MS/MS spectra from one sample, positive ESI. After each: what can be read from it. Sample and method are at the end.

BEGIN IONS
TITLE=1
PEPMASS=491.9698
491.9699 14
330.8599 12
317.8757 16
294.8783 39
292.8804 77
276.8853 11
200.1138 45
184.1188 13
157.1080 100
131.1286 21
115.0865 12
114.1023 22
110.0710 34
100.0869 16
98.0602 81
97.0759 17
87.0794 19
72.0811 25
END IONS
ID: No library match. Formula: undetermined. By mass alone: 157.1080 C6H13N4O+, 131.1286 C5H15N4+, 115.0865 C5H11N2O+, 114.1023 C5H12N3+, 110.0710 C5H8N3+, 100.0869 C4H10N3+, 97.0759 C5H9N2+, 72.0811 C4H10N+. Elutes at 5.7 min.

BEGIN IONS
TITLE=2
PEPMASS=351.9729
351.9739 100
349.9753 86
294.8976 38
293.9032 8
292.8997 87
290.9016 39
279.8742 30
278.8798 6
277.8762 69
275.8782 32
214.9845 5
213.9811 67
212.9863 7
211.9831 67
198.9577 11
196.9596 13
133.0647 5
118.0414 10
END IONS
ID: Reads as inorganic or metal-containing ion. Elutes at 5.5 min.

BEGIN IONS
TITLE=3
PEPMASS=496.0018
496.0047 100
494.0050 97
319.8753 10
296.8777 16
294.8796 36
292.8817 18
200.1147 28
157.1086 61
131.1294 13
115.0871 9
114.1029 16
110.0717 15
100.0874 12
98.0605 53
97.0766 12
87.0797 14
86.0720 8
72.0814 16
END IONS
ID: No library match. Formula: undetermined. By mass alone: 157.1086 C6H13N4O+, 131.1294 C5H15N4+, 115.0871 C5H11N2O+, 98.0605 C5H8NO+, 97.0766 C5H9N2+, 72.0814 C4H10N+. Elutes at 5.5 min.

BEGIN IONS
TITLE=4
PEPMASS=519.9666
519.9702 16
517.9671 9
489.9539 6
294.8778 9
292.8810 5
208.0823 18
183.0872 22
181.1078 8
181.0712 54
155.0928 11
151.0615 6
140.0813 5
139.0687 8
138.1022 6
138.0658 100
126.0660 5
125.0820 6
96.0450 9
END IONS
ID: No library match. Formula: undetermined. By mass alone: 155.0928 C6H11N4O+, 138.1022 C7H12N3+, 138.0658 C6H8N3O+, 126.0660 C5H8N3O+, 125.0820 C5H9N4+, 96.0450 C5H6NO+. Elutes at 5.7 min.

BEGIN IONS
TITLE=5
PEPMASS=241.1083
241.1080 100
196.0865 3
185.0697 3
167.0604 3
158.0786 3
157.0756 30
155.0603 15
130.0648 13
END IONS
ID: Ion C13H13N4O+, likely [M+H]+ of C13H12N4O; structure open. Elutes at 5.8 min.
Fragment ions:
  m/z 130.0648 C9H8N+
  m/z 155.0603 C10H7N2+ (loss of C3H6N2O)
  m/z 157.0756 C10H9N2+ (loss of C3H4N2O)
  m/z 167.0604 C11H7N2+ (loss of C2H6N2O)
  m/z 196.0865 C12H10N3+ (loss of CH3NO)
  m/z 241.1080 C13H13N4O+ (precursor)
Possible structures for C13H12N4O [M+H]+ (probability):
  CN1C(=N)NC(=Cc2c[nH]c3ccccc23)C1=O 25%
  CNc1nc(O)c(C=C2C=Nc3ccccc32)[nH]1 19%
  5-isoquinolin-4-yl-2-methyliminoimidazolidin-4-one, CN=C1NC(=O)C(c2cncc3ccccc23)N1 7%
  CN1C(=N)NC(=O)C1=Cc1c[nH]c2ccccc12 5%
  something else 44%

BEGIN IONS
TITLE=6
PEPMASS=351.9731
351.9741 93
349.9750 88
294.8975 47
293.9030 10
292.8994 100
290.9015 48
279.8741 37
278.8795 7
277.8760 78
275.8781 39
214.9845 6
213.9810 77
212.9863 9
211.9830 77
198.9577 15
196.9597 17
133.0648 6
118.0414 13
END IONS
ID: Reads as inorganic or metal-containing ion. Elutes at 5.6 min.

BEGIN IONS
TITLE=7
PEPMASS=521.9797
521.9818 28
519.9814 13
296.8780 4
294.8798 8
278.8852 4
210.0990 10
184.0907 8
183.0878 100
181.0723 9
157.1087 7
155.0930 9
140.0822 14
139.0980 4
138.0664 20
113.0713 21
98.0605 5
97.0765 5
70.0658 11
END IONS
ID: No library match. Formula: undetermined. By mass alone: 157.1087 C6H13N4O+, 155.0930 C6H11N4O+, 140.0822 C6H10N3O+, 138.0664 C6H8N3O+, 113.0713 C5H9N2O+, 97.0765 C5H9N2+, 70.0658 C4H8N+. Elutes at 5.5 min.

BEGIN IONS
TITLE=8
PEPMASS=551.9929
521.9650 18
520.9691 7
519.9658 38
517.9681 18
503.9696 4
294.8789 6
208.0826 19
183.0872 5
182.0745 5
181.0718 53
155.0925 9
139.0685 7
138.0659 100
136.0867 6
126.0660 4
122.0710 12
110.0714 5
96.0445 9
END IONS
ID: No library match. Formula: undetermined. Precursor loses CH4O to 519.9658. By mass alone: 155.0925 C6H11N4O+, 138.0659 C6H8N3O+, 136.0867 C7H10N3+, 122.0710 C6H8N3+, 110.0714 C5H8N3+. Elutes at 5.7 min.

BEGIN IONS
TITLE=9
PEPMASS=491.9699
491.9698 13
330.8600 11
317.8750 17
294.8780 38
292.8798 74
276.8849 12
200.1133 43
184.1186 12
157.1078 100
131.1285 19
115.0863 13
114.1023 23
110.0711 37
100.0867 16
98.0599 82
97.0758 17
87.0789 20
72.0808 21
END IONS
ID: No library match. Formula: undetermined. By mass alone: 115.0863 C5H11N2O+, 114.1023 C5H12N3+, 110.0711 C5H8N3+, 100.0867 C4H10N3+, 97.0758 C5H9N2+, 72.0808 C4H10N+. Elutes at 5.6 min.

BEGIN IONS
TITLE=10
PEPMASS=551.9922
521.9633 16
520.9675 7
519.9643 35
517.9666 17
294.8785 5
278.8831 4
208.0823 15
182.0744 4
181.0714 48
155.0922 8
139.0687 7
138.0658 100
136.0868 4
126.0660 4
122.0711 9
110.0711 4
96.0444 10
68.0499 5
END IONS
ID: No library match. Formula: undetermined. Precursor loses CH4O to 519.9643. By mass alone: 138.0658 C6H8N3O+, 122.0711 C6H8N3+, 68.0499 C4H6N+. Elutes at 5.7 min.

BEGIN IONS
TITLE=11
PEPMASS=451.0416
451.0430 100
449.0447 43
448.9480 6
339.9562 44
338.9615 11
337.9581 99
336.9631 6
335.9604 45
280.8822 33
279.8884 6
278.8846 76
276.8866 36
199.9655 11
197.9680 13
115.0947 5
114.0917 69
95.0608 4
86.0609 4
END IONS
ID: Reads as inorganic or metal-containing ion. Elutes at 5.5 min.

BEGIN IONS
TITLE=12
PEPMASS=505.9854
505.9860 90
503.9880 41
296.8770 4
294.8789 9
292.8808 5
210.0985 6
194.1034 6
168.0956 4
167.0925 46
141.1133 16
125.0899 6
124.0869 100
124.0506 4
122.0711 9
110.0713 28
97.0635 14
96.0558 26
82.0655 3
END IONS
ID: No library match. Formula: undetermined. By mass alone: 141.1133 C6H13N4+, 124.0869 C6H10N3+, 122.0711 C6H8N3+, 110.0713 C5H8N3+, 96.0558 C4H6N3+. Elutes at 5.6 min.

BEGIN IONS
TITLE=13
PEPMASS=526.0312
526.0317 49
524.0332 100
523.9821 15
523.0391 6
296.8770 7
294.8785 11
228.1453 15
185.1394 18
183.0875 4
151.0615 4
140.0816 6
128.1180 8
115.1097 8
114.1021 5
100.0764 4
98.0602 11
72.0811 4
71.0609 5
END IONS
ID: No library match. Formula: undetermined. By mass alone: 140.0816 C6H10N3O+, 128.1180 C6H14N3+, 71.0609 C3H7N2+. Elutes at 5.8 min.

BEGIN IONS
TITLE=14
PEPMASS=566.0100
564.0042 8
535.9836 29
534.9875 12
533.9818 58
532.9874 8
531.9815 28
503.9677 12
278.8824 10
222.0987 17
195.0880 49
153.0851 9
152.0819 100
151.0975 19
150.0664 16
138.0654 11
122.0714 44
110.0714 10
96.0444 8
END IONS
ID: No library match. Formula: undetermined. Precursor loses CH4O to 533.9818. By mass alone: 152.0819 C7H10N3O+, 122.0714 C6H8N3+, 110.0714 C5H8N3+. Elutes at 5.8 min.

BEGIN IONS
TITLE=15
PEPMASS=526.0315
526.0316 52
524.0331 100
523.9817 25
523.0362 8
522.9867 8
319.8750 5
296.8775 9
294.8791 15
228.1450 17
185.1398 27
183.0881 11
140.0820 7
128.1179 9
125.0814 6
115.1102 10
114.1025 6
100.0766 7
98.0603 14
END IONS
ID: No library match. Formula: undetermined. By mass alone: 140.0820 C6H10N3O+, 128.1179 C6H14N3+, 114.1025 C5H12N3+, 100.0766 C5H10NO+, 98.0603 C5H8NO+. Elutes at 5.8 min.

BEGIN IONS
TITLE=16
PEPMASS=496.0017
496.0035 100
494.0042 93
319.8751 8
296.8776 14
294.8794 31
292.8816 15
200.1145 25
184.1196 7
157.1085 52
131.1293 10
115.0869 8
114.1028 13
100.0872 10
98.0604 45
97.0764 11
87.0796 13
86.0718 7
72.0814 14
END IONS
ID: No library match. Formula: undetermined. By mass alone: 157.1085 C6H13N4O+, 131.1293 C5H15N4+, 115.0869 C5H11N2O+, 114.1028 C5H12N3+, 98.0604 C5H8NO+, 97.0764 C5H9N2+, 72.0814 C4H10N+. Elutes at 5.5 min.

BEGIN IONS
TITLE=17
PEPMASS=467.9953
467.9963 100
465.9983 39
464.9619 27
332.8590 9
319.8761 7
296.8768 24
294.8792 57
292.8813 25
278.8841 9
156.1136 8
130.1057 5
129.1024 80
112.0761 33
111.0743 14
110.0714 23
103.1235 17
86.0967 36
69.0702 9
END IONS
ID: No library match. Formula: undetermined. By mass alone: 112.0761 C6H10NO+, 110.0714 C5H8N3+, 103.1235 C5H15N2+, 86.0967 C5H12N+, 69.0702 C5H9+. Elutes at 5.5 min.

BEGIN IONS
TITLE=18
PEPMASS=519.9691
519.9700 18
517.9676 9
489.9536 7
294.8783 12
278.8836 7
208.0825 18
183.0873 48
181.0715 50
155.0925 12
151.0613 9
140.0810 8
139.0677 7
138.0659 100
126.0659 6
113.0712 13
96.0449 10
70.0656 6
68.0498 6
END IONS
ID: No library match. Formula: undetermined. By mass alone: 155.0925 C6H11N4O+, 138.0659 C6H8N3O+, 126.0659 C5H8N3O+, 113.0712 C5H9N2O+, 96.0449 C5H6NO+, 70.0656 C4H8N+, 68.0498 C4H6N+. Elutes at 5.7 min.

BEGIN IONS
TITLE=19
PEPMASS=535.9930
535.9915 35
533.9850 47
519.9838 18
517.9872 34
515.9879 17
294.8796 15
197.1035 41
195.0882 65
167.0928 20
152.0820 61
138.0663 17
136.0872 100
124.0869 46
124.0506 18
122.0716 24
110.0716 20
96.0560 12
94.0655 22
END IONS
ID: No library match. Formula: undetermined. Precursor loses HF to 515.9879. By mass alone: 152.0820 C7H10N3O+, 138.0663 C6H8N3O+, 136.0872 C7H10N3+, 124.0869 C6H10N3+, 124.0506 C5H6N3O+, 122.0716 C6H8N3+, 94.0655 C6H8N+. Elutes at 5.5 min.

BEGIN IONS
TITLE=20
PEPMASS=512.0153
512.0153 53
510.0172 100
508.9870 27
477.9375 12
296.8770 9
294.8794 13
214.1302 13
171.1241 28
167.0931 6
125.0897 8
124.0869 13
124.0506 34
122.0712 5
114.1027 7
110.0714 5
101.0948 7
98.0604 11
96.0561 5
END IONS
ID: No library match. Formula: undetermined. By mass alone: 171.1241 C7H15N4O+, 124.0869 C6H10N3+, 124.0506 C5H6N3O+, 122.0712 C6H8N3+, 114.1027 C5H12N3+, 98.0604 C5H8NO+. Elutes at 5.8 min.

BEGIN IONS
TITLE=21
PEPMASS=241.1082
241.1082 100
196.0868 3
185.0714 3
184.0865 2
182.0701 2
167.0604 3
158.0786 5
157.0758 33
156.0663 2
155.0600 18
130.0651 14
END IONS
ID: Ion C13H13N4O+, likely [M+H]+ of C13H12N4O; structure open. Elutes at 5.7 min.
Fragment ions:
  m/z 130.0651 C9H8N+
  m/z 155.0600 C10H7N2+ (loss of C3H6N2O)
  m/z 157.0758 C10H9N2+ (loss of C3H4N2O)
  m/z 167.0604 C11H7N2+ (loss of C2H6N2O)
  m/z 184.0865 C11H10N3+ (loss of C2H3NO)
  m/z 185.0714 C11H9N2O+ (loss of C2H4N2)
  m/z 196.0868 C12H10N3+ (loss of CH3NO)
  m/z 241.1082 C13H13N4O+ (precursor)
Possible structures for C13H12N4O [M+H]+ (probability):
  CN1C(=N)NC(=Cc2c[nH]c3ccccc23)C1=O 25%
  CNc1nc(O)c(C=C2C=Nc3ccccc32)[nH]1 19%
  5-isoquinolin-4-yl-2-methyliminoimidazolidin-4-one, CN=C1NC(=O)C(c2cncc3ccccc23)N1 7%
  CN1C(=N)NC(=O)C1=Cc1c[nH]c2ccccc12 5%
  something else 44%

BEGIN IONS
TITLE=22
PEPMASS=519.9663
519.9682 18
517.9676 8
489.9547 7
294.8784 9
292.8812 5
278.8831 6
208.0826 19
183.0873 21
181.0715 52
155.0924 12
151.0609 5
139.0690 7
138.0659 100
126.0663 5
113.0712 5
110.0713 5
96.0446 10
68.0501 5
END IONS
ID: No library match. Formula: undetermined. By mass alone: 155.0924 C6H11N4O+, 138.0659 C6H8N3O+. Elutes at 5.7 min.

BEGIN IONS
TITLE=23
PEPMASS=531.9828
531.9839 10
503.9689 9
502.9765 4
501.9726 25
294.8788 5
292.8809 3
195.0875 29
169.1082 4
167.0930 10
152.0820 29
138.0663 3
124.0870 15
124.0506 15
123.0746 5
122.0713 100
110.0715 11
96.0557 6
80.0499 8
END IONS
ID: Ion C17H20Br2N5O5+, likely [M+H]+ of C17H19Br2N5O5; structure open. Elutes at 5.6 min.
Fragment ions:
  m/z 80.0499 C5H6N+
  m/z 96.0557 C4H6N3+
  m/z 110.0715 C5H8N3+
  m/z 122.0713 C6H8N3+
  m/z 124.0506 C5H6N3O+
  m/z 124.0870 C6H10N3+
  m/z 152.0820 C7H10N3O+
  m/z 167.0930 C7H11N4O+
  m/z 195.0875 C8H11N4O2+
  m/z 501.9726 C16H18Br2N5O4+ (loss of CH2O)
  m/z 531.9839 C17H20Br2N5O5+ (precursor)
Possible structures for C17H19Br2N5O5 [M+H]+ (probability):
  COC1=C(Br)C(O)C2(C=C1Br)CC(C(=O)NCCc1c[nH]c(NC(C)=O)n1)=NO2 (in silico) 11%
  something else 89%

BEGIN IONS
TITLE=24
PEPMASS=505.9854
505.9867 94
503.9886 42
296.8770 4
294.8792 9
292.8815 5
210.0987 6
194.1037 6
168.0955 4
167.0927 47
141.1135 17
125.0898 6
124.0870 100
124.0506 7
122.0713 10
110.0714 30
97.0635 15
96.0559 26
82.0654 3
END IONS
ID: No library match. Formula: undetermined. By mass alone: 141.1135 C6H13N4+, 124.0870 C6H10N3+, 124.0506 C5H6N3O+, 122.0713 C6H8N3+, 110.0714 C5H8N3+. Elutes at 5.5 min.

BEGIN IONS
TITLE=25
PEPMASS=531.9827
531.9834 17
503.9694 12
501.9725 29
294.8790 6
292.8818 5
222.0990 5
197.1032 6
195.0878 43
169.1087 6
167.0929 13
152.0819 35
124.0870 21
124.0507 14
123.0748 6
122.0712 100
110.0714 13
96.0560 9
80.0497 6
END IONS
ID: Ion C17H20Br2N5O5+, likely [M+H]+ of C17H19Br2N5O5; structure open. Elutes at 5.6 min.
Fragment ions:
  m/z 80.0497 C5H6N+
  m/z 96.0560 C4H6N3+
  m/z 110.0714 C5H8N3+
  m/z 122.0712 C6H8N3+
  m/z 124.0507 C5H6N3O+
  m/z 124.0870 C6H10N3+
  m/z 152.0819 C7H10N3O+
  m/z 167.0929 C7H11N4O+
  m/z 169.1087 C7H13N4O+
  m/z 195.0878 C8H11N4O2+
  m/z 197.1032 C8H13N4O2+
  m/z 222.0990 C9H12N5O2+
  m/z 292.8818 C8H7Br2O2+
  m/z 501.9725 C16H18Br2N5O4+ (loss of CH2O)
  m/z 531.9834 C17H20Br2N5O5+ (precursor)
Possible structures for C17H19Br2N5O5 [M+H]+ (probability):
  COC1=C(Br)C(O)C2(C=C1Br)CC(C(=O)NCCc1c[nH]c(NC(C)=O)n1)=NO2 (in silico) 11%
  something else 89%

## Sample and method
Source: Verongula (sponge)
Study design: Marine sponges of many genera from several tropical locations were profiled by LC-MS/MS to study bromotyrosine alkaloids and their link to the microbiome. The design is observational, comparing sponge genera, with technical replicate injections per specimen.
Method: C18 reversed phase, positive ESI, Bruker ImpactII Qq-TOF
Material: frozen sponge tissue
Extract: dichloromethane-methanol (1:1)
Project: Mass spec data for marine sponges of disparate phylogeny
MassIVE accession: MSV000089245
